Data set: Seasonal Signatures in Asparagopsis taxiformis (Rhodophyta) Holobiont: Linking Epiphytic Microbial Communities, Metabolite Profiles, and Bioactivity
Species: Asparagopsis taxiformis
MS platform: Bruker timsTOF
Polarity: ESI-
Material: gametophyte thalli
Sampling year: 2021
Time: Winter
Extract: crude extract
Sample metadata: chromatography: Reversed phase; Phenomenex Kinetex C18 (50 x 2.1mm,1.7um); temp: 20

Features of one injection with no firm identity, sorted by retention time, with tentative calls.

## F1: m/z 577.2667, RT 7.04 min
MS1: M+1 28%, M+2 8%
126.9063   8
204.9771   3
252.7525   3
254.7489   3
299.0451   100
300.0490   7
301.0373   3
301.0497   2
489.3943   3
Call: Tentatively the lipid SQMG 16:0 (C25H48O11S, [M+Na-2H]-). This ion alone may not settle the call.

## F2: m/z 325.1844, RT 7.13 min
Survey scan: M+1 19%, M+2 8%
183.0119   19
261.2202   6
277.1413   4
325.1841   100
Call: C18H29O3S-; most likely C18H30O3S as [M-H]-. No structure assigned. Likely class: Benzene and substituted derivatives.
Structure candidates for C18H30O3S [M-H]-, most likely first: 2-dodecylbenzenesulfonic acid, CCCCCCCCCCCCc1ccccc1S(=O)(=O)O (0.30); Dodecylbenzenesulfonic acid, CCCCCCCCCCCCc1ccc(S(=O)(=O)O)cc1 (0.10); 4-dodecan-3-ylbenzenesulfonic acid, CCCCCCCCCC(CC)c1ccc(S(=O)(=O)O)cc1 (0.07); not listed (0.53)

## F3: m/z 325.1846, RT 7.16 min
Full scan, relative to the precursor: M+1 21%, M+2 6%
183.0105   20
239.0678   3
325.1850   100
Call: Composition C18H29O3S-; not identified further. A better scan would help confirm this.

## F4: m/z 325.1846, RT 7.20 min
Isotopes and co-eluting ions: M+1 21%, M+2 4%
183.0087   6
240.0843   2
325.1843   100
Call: Best ion formula, uncertain: C18H29O3S-. A better scan would help confirm this.

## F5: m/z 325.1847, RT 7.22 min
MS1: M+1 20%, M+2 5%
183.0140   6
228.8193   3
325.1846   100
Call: Composition C18H29O3S-; not identified further. A better scan would help confirm this.

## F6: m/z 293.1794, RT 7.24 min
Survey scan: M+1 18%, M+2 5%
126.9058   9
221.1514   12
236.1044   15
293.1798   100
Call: Composition C14H29O4S-; not identified further. A better scan would help confirm this.

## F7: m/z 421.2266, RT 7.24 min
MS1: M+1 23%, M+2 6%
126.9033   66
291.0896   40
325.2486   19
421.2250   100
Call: Best ion formula, uncertain: C20H37O7S-. A better scan would help confirm this.

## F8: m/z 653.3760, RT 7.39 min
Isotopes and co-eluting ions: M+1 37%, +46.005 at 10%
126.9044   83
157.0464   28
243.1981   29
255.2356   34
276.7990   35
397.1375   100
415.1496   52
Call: Best ion formula, uncertain: C31H57O14-. A better scan would help confirm this.

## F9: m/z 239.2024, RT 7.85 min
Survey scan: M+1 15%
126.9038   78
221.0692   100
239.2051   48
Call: Composition C15H27O2-; not identified further. A better scan would help confirm this. Some main peaks are unassigned, so the spectrum may be mixed.

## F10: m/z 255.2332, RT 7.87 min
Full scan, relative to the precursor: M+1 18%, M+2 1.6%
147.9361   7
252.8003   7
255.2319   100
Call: Composition C16H31O2-; not identified further. Possibly formed in the source.

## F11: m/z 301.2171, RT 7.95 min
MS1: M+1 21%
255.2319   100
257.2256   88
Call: Best ion formula, uncertain: C20H29O2-. A better scan would help confirm this. Some main peaks are unassigned, so the spectrum may be mixed.

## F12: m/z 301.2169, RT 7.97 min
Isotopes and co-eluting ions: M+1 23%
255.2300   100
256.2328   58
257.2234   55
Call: Best ion formula, uncertain: C20H29O2-. A better scan would help confirm this. Some main peaks are unassigned, so the spectrum may be mixed.

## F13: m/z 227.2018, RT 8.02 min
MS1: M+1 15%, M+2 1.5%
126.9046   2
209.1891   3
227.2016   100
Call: Composition C14H27O2-; not identified further. A better scan would help confirm this.

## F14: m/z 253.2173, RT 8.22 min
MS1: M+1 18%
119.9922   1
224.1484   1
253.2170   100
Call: Best ion formula, uncertain: C16H29O2-. A better scan would help confirm this.

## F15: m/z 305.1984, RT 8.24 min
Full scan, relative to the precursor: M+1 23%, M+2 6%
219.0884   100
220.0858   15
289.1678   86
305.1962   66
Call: Best ion formula, uncertain: C15H29O6-. A better scan would help confirm this.

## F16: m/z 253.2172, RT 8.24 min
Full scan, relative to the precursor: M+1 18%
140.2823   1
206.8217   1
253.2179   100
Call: Composition C16H29O2-; not identified further. A better scan would help confirm this.
